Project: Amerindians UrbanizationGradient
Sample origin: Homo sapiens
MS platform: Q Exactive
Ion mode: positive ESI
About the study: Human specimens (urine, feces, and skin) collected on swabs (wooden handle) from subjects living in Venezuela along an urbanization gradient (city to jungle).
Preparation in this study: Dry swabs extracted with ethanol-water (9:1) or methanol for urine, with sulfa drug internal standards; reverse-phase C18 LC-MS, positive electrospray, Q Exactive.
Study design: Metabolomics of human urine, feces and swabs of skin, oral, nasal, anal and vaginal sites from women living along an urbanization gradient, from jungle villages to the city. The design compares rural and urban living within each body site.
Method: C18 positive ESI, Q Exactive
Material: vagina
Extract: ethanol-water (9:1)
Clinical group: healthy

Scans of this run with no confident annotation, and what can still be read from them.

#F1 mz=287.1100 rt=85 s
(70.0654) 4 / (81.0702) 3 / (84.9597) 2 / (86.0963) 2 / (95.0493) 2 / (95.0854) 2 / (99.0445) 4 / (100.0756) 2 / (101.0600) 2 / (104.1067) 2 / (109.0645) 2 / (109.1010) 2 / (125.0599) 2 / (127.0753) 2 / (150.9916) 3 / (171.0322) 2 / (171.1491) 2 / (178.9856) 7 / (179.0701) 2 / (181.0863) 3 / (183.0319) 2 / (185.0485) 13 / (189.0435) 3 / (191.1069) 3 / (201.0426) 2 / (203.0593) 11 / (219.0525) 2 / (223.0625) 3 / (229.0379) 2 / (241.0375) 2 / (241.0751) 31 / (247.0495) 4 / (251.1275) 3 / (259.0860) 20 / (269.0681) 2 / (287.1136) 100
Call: By mass alone: 125.0599 C7H9O2+, 109.1010 C8H13+, 104.1067 C5H14NO+, 101.0600 C5H9O2+, 99.0445 C5H7O2+, 95.0854 C7H11+, 95.0493 C6H7O+, 86.0963 C5H12N+, 81.0702 C6H9+, 70.0654 C4H8N+. No formula scored well. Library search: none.

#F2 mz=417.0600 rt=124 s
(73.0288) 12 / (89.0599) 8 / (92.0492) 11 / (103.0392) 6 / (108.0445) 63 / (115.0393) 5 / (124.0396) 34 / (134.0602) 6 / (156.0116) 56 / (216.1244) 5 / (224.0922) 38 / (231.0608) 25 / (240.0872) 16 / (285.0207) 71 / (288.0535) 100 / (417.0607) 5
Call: By mass alone: 124.0396 C6H6NO2+, 115.0393 C5H7O3+, 103.0392 C4H7O3+, 92.0492 C6H6N+, 89.0599 C4H9O2+, 73.0288 C3H5O2+. No formula scored well. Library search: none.

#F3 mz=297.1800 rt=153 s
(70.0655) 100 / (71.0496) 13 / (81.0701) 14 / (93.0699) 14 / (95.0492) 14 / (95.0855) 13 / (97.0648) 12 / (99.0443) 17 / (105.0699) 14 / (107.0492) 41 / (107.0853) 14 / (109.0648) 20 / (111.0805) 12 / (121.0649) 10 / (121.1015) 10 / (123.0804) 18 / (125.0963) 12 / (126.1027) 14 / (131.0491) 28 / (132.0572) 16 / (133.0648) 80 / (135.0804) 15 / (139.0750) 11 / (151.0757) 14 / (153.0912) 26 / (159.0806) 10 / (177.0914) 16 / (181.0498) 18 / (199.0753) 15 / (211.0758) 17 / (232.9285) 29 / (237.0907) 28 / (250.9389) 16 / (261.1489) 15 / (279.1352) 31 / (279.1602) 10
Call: Ion formula probably C15H25N2O4+. This scan alone may not settle the call.
Peak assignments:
181.0498 C9H9O4+
177.0914 C11H13O2+
159.0806 C11H11O+
153.0912 C9H13O2+
151.0757 C9H11O2+
139.0750 C8H11O2+
133.0648 C9H9O+
132.0572 C9H8O+•
131.0491 C9H7O+
121.0649 C8H9O+
111.0805 C7H11O+
109.0648 C7H9O+
107.0853 C8H11+
107.0492 C7H7O+
105.0699 C8H9+
99.0443 C5H7O2+
97.0648 C6H9O+
95.0855 C7H11+
95.0492 C6H7O+
93.0699 C7H9+
81.0701 C6H9+
71.0496 C4H7O+
70.0655 C4H8N+

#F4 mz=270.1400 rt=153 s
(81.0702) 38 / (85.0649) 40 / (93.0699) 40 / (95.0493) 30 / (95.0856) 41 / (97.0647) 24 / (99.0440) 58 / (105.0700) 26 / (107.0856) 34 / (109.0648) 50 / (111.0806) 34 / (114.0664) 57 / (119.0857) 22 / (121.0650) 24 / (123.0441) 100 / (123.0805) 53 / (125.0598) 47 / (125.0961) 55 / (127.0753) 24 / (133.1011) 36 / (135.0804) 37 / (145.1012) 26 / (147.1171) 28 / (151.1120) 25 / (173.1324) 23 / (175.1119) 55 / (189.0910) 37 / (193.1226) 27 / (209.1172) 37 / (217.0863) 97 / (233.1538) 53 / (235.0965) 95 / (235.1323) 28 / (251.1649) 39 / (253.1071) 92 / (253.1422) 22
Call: No formula scored well. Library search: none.

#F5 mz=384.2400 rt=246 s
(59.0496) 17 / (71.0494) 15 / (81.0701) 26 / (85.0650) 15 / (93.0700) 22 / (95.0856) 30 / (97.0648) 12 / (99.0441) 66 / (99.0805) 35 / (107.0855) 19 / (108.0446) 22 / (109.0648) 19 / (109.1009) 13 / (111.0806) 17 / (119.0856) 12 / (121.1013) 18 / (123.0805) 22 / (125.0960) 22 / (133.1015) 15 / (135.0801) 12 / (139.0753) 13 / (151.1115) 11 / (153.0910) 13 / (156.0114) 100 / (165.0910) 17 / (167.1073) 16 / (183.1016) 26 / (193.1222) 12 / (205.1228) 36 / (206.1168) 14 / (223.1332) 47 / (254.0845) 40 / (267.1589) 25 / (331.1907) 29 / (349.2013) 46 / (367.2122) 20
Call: The ion is C20H34NO6+.
Peak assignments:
367.2122 C20H31O6+ (NH3 lost)
349.2013 C20H29O5+ (H2O + NH3 lost)
331.1907 C20H27O4+ (2 H2O + NH3 lost)
267.1589 C15H23O4+
223.1332 C13H19O3+
206.1168 C12H16NO2+
205.1228 C13H17O2+
193.1222 C12H17O2+
183.1016 C10H15O3+
167.1073 C10H15O2+
165.0910 C10H13O2+
153.0910 C9H13O2+
151.1115 C10H15O+
139.0753 C8H11O2+
119.0856 C9H11+
111.0806 C7H11O+
109.1009 C8H13+
109.0648 C7H9O+
107.0855 C8H11+
99.0805 C6H11O+
99.0441 C5H7O2+
97.0648 C6H9O+
95.0856 C7H11+
93.0700 C7H9+
85.0650 C5H9O+
81.0701 C6H9+
71.0494 C4H7O+
59.0496 C3H7O+

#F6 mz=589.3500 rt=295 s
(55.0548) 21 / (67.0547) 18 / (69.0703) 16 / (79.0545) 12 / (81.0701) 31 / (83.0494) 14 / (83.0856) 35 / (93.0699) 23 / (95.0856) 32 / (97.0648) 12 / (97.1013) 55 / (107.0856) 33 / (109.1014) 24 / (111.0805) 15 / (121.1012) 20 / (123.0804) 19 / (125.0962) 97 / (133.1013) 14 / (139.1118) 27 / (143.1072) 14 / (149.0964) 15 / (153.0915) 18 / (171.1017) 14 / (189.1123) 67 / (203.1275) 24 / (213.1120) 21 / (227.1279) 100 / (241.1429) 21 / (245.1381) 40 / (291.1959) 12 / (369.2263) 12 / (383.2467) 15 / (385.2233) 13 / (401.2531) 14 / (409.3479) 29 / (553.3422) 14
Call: By mass alone: 149.0964 C10H13O+, 143.1072 C8H15O2+, 109.1014 C8H13+, 107.0856 C8H11+, 97.1013 C7H13+, 95.0856 C7H11+, 93.0699 C7H9+, 83.0856 C6H11+, 83.0494 C5H7O+, 81.0701 C6H9+, 79.0545 C6H7+, 69.0703 C5H9+, 67.0547 C5H7+, 55.0548 C4H7+. Candidate ion formulas, none certain: C30H54O9P+ (score 0.25, explains 100%); C37H49O6+ (score 0.21, explains 100%). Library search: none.

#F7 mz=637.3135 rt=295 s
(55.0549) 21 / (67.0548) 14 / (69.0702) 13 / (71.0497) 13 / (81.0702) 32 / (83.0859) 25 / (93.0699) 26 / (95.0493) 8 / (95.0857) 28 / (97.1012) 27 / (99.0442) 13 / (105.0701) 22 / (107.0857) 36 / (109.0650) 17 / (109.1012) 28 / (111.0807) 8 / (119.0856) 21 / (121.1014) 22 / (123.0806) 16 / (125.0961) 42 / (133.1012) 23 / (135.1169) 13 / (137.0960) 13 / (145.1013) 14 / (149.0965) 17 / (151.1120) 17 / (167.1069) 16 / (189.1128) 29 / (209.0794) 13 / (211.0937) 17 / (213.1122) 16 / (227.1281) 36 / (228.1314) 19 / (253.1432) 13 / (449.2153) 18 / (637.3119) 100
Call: By mass alone: 151.1120 C10H15O+, 149.0965 C10H13O+, 145.1013 C11H13+, 135.1169 C10H15+, 119.0856 C9H11+, 111.0807 C7H11O+, 109.1012 C8H13+, 109.0650 C7H9O+, 107.0857 C8H11+, 105.0701 C8H9+, 97.1012 C7H13+, 95.0857 C7H11+, 95.0493 C6H7O+, 93.0699 C7H9+, 83.0859 C6H11+, 81.0702 C6H9+, 71.0497 C4H7O+, 69.0702 C5H9+, 67.0548 C5H7+, 55.0549 C4H7+. No formula scored well. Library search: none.

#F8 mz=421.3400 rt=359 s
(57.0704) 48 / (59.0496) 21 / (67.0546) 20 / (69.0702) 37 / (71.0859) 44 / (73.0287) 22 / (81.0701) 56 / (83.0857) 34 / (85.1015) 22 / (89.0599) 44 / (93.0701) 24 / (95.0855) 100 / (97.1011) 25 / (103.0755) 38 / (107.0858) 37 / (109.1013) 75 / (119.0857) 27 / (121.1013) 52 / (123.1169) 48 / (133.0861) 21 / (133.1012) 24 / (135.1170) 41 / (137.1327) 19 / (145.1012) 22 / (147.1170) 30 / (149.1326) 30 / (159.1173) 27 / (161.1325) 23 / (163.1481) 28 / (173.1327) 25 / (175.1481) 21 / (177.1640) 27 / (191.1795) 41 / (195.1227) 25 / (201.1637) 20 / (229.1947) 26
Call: By mass alone: 173.1327 C13H17+, 163.1481 C12H19+, 161.1325 C12H17+, 159.1173 C12H15+, 149.1326 C11H17+, 147.1170 C11H15+, 145.1012 C11H13+, 137.1327 C10H17+, 135.1170 C10H15+, 123.1169 C9H15+, 119.0857 C9H11+, 109.1013 C8H13+, 107.0858 C8H11+, 97.1011 C7H13+, 95.0855 C7H11+, 93.0701 C7H9+, 89.0599 C4H9O2+, 85.1015 C6H13+, 83.0857 C6H11+, 81.0701 C6H9+, 73.0287 C3H5O2+, 71.0859 C5H11+, 69.0702 C5H9+, 67.0546 C5H7+, 59.0496 C3H7O+, 57.0704 C4H9+. Possible markers: 89.0599 (polyethylene glycol unit). No formula scored well. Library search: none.

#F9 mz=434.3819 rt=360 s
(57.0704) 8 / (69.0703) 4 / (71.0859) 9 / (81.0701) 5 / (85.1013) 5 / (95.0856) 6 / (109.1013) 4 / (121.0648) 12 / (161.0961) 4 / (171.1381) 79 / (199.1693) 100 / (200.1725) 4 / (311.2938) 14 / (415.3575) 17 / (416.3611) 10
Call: By mass alone: 95.0856 C7H11+, 81.0701 C6H9+, 71.0859 C5H11+, 57.0704 C4H9+. Candidate ion formulas, none certain: C24H52NO5+ (score 0.10, explains 76%). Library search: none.

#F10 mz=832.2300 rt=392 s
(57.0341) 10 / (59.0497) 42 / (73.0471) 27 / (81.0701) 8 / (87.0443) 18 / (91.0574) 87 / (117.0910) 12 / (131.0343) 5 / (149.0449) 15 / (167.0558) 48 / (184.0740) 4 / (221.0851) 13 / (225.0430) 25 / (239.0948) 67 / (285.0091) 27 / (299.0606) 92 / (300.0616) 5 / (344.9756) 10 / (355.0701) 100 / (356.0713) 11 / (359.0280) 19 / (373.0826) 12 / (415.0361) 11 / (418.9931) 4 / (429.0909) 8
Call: Likely siloxane background ion.

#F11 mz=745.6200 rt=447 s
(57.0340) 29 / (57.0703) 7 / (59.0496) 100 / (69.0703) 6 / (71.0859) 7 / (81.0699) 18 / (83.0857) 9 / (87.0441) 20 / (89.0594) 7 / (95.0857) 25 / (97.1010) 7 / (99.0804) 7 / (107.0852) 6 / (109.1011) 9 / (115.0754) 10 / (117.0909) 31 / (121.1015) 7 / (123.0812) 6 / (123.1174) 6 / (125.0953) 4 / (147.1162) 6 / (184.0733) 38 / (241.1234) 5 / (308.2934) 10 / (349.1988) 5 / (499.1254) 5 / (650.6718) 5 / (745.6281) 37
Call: By mass alone: 147.1162 C11H15+, 123.1174 C9H15+, 109.1011 C8H13+, 107.0852 C8H11+, 97.1010 C7H13+, 95.0857 C7H11+, 89.0594 C4H9O2+, 87.0441 C4H7O2+, 83.0857 C6H11+, 81.0699 C6H9+, 71.0859 C5H11+, 69.0703 C5H9+, 59.0496 C3H7O+, 57.0703 C4H9+, 57.0340 C3H5O+. Candidate ion formulas, none certain: C42H86N2O6P+ (score 0.38, explains 100%). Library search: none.

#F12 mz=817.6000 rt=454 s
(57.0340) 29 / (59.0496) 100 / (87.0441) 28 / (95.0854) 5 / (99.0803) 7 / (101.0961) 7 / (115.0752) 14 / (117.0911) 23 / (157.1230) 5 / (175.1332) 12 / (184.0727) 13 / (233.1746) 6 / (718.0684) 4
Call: By mass alone: 157.1230 C9H17O2+, 95.0854 C7H11+, 87.0441 C4H7O2+, 59.0496 C3H7O+, 57.0340 C3H5O+. No formula scored well. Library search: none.
